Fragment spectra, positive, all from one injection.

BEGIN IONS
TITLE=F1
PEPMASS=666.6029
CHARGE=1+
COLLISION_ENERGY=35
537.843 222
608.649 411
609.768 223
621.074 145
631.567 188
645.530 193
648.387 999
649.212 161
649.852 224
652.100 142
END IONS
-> Ion formula probably C41H80NO5+. Some main peaks are unassigned, so the spectrum may be mixed. RT = 101.7 min

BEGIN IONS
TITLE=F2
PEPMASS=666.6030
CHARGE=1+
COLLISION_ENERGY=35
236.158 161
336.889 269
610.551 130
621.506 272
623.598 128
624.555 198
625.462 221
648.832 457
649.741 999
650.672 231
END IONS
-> Precursor loses C3H6 to 624.555, HNCO to 623.598. No confident formula. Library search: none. RT = 101.9 min

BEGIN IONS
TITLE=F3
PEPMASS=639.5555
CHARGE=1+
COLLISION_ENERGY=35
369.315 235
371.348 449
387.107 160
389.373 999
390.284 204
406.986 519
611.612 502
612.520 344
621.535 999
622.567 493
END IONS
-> Ion formula probably C39H75O6+. This scan alone may not settle the call. Some main peaks are unassigned, so the spectrum may be mixed. RT = 102.2 min

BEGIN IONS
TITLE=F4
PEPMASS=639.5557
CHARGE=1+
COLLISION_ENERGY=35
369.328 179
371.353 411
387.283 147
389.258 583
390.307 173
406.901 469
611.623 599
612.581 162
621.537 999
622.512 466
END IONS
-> Ion formula probably C39H75O6+. Some main peaks are unassigned, so the spectrum may be mixed. RT = 102.2 min

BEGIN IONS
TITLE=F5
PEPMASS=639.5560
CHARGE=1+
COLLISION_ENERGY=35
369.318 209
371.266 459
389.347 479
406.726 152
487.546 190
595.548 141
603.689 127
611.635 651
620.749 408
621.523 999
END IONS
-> Ion formula probably C39H75O6+. This scan alone may not settle the call. Some main peaks are unassigned, so the spectrum may be mixed. RT = 102.3 min

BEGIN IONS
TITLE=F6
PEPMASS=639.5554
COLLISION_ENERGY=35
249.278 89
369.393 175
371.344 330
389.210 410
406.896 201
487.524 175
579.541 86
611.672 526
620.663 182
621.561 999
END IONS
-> Ion formula probably C39H75O6+. This scan alone may not settle the call. Some main peaks are unassigned, so the spectrum may be mixed. RT = 102.3 min

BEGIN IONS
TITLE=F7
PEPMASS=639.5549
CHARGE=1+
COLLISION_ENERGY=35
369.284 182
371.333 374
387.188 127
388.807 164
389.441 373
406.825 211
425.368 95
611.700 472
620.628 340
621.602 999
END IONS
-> Ion formula probably C39H75O6+. This scan alone may not settle the call. Some main peaks are unassigned, so the spectrum may be mixed. RT = 102.4 min

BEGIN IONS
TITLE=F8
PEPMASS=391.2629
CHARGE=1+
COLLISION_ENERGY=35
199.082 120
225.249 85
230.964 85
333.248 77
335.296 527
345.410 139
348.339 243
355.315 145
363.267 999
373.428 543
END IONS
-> Precursor loses CO to 363.267. No confident formula. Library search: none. RT = 102.4 min

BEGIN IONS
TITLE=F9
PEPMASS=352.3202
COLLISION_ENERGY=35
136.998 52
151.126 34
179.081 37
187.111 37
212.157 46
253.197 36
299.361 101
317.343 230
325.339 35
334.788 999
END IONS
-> Ion formula probably C22H42NO2+. This scan alone may not settle the call. Some main peaks are unassigned, so the spectrum may be mixed. RT = 102.6 min

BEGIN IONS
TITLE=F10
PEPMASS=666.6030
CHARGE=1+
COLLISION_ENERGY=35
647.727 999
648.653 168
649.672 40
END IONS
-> Reads as inorganic or metal-containing ion. RT = 102.6 min

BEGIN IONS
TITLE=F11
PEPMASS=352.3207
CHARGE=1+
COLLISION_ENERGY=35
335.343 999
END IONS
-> Ion formula probably C22H42NO2+. Some main peaks are unassigned, so the spectrum may be mixed. RT = 102.6 min

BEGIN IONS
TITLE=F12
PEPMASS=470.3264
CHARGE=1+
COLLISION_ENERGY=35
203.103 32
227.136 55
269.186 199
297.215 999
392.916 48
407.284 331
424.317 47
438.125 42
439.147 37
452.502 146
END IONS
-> Ion formula probably C29H44NO4+. Some main peaks are unassigned, so the spectrum may be mixed. RT = 102.7 min

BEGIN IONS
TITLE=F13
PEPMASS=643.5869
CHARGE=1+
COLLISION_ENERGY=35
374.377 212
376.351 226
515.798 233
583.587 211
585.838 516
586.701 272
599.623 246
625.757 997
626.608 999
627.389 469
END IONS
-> Reads as inorganic or metal-containing ion. RT = 102.7 min

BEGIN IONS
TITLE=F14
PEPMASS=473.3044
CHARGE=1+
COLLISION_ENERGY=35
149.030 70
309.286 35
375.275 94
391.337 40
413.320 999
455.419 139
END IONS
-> Formula candidates: C24H45N2O5S+ (45% of fragment height). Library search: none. The spectrum may be mixed. RT = 102.8 min

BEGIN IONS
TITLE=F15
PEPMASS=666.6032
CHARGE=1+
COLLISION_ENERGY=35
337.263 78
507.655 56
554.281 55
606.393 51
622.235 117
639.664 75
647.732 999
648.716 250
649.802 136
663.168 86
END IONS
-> Ion formula probably C41H80NO5+. This scan alone may not settle the call. Some main peaks are unassigned, so the spectrum may be mixed. RT = 103.0 min

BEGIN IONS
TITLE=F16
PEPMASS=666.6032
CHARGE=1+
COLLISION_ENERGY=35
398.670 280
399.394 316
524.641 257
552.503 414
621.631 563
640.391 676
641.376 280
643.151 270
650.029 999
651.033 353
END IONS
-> Ion formula probably C41H80NO5+. This scan alone may not settle the call. Some main peaks are unassigned, so the spectrum may be mixed. RT = 103.0 min

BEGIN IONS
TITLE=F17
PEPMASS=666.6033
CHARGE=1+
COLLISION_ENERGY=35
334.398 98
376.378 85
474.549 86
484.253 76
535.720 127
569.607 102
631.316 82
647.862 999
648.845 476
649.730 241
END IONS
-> Ion formula probably C41H80NO5+. This scan alone may not settle the call. Some main peaks are unassigned, so the spectrum may be mixed. RT = 103.0 min

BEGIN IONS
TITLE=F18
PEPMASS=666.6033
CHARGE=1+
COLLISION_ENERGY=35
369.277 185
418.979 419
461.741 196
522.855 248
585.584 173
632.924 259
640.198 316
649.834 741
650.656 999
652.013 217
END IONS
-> Ion formula probably C41H80NO5+. This scan alone may not settle the call. Some main peaks are unassigned, so the spectrum may be mixed. RT = 103.0 min

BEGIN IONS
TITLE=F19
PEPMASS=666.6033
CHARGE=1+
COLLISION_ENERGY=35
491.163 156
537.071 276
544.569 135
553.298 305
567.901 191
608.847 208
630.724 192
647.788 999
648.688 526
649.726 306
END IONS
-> Ion formula probably C41H80NO5+. This scan alone may not settle the call. Some main peaks are unassigned, so the spectrum may be mixed. RT = 103.0 min

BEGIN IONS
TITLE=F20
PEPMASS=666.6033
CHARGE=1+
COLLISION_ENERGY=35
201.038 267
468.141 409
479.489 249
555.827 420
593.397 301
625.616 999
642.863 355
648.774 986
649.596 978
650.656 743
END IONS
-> Ion formula probably C41H80NO5+. This scan alone may not settle the call. Some main peaks are unassigned, so the spectrum may be mixed. RT = 103.0 min

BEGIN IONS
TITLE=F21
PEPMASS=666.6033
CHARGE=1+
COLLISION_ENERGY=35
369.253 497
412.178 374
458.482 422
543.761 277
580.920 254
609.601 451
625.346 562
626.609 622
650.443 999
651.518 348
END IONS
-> Ion formula probably C41H80NO5+. This scan alone may not settle the call. Some main peaks are unassigned, so the spectrum may be mixed. RT = 103.1 min

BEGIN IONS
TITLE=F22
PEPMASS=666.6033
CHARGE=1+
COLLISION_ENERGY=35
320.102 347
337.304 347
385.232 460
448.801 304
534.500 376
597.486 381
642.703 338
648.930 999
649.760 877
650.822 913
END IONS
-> Ion formula probably C41H80NO5+. This scan alone may not settle the call. Some main peaks are unassigned, so the spectrum may be mixed. RT = 103.1 min

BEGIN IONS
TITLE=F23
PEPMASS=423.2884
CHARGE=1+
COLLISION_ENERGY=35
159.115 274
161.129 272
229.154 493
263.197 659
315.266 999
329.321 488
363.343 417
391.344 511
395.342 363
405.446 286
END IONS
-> Ion formula probably C28H39O3+. This scan alone may not settle the call. Some main peaks are unassigned, so the spectrum may be mixed. RT = 103.1 min

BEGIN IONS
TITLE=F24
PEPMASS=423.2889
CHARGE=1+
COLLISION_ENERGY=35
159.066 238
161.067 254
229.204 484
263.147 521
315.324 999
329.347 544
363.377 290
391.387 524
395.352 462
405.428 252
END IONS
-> Ion formula probably C28H39O3+. This scan alone may not settle the call. Some main peaks are unassigned, so the spectrum may be mixed. RT = 103.1 min

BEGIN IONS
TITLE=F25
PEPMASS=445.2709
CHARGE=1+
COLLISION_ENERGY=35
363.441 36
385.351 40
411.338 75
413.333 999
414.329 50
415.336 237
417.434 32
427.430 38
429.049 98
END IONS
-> Ion formula probably C28H38NaO3+. This ion alone may not settle the call. Some main peaks are unassigned, so the spectrum may be mixed. RT = 103.2 min

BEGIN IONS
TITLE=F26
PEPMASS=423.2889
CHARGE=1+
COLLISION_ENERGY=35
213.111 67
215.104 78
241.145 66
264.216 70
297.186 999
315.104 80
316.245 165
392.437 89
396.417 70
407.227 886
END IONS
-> Ion formula probably C28H39O3+. This scan alone may not settle the call. Some main peaks are unassigned, so the spectrum may be mixed. RT = 103.2 min

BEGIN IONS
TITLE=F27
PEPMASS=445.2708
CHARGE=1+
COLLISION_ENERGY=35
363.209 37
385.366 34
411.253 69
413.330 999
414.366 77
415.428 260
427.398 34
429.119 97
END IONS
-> Ion formula probably C28H38NaO3+. This ion alone may not settle the call. Some main peaks are unassigned, so the spectrum may be mixed. RT = 103.2 min

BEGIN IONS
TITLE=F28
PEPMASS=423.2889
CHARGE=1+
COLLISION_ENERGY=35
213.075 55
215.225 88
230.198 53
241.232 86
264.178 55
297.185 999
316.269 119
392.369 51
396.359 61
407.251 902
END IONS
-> Ion formula probably C28H39O3+. Some main peaks are unassigned, so the spectrum may be mixed. RT = 103.2 min

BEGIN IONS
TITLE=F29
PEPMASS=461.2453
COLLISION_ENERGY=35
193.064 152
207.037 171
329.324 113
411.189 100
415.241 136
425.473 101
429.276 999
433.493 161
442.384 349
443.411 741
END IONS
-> Ion formula probably C28H38KO3+. This ion alone may not settle the call. Some main peaks are unassigned, so the spectrum may be mixed. RT = 103.2 min

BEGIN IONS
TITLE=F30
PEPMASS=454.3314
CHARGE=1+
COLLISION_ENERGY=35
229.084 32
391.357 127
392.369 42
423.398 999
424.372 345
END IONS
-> Ion formula probably C29H44NO3+. Some main peaks are unassigned, so the spectrum may be mixed. RT = 103.2 min

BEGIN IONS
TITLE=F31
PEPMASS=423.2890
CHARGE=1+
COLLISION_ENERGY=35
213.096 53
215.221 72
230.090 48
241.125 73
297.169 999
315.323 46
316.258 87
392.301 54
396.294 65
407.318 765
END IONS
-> Ion formula probably C28H39O3+. This scan alone may not settle the call. Some main peaks are unassigned, so the spectrum may be mixed. RT = 103.2 min

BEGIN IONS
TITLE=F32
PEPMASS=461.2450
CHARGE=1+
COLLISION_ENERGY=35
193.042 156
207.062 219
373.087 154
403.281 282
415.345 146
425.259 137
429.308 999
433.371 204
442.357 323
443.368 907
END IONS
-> Ion formula probably C28H38KO3+. This ion alone may not settle the call. Some main peaks are unassigned, so the spectrum may be mixed. RT = 103.3 min

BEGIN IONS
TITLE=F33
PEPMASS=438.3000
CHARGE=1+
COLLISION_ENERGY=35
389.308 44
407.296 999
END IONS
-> Ion formula probably C28H40NO3+. RT = 103.3 min

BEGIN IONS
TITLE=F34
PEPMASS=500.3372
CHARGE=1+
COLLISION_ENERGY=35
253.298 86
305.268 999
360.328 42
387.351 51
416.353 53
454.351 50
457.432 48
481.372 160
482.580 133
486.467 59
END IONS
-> Formula candidates: C30H46NO5+ (36% of fragment height). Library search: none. RT = 103.5 min

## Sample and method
Listed for the study as a whole: Petroselinum crispum, blank sample
Mass spectrometer: LTQ-FT (Thermo Fisher Scientific)
Sample metadata: treatment: cultivation shelf grown; tissue: root; cultivar: Paramount
Dataset: LC-MS analysis of parsley
